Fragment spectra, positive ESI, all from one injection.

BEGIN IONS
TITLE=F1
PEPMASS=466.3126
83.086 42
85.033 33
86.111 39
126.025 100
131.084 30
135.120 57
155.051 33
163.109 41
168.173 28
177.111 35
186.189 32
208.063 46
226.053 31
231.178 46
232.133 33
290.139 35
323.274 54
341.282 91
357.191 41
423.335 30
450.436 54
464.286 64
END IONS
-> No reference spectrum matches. Formula: undetermined. Low-mass fragments fit 83.086 C6H11+. tR 8.3 min.

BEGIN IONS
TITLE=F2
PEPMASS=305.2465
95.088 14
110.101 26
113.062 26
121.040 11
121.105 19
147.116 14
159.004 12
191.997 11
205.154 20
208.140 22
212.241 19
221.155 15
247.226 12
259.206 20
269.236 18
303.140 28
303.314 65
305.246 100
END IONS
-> Ion formula C20H33O2+; adduct and structure open. This scan alone may not settle the call. tR 10.1 min.

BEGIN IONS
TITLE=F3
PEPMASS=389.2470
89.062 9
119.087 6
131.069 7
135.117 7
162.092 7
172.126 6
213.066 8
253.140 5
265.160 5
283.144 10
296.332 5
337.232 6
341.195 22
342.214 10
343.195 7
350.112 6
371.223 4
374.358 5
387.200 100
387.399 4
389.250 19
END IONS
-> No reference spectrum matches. Formula: undetermined. Low-mass fragments fit 135.117 C10H15+, 119.087 C9H11+. tR 10.4 min.

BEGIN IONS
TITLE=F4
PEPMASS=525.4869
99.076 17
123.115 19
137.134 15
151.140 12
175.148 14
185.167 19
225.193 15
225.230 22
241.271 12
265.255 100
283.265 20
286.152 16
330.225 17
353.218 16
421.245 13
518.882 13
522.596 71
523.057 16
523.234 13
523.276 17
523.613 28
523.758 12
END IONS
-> Tentative composition C33H65O4+. tR 10.5 min.

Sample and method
Species: Homo sapiens
Acquired on: maXis impact HD
Preparation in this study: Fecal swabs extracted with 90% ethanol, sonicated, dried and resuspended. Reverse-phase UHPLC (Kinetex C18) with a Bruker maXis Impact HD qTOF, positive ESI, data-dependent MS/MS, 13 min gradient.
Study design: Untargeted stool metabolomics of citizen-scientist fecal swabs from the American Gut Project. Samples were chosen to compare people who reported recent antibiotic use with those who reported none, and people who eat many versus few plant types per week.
This injection: material: stool (fecal swab); extract: 90% ethanol-water; method: reverse-phase C18 LC-MS, maXis Impact HD qTOF
Title: American Gut Phase 1 - Metabolomics
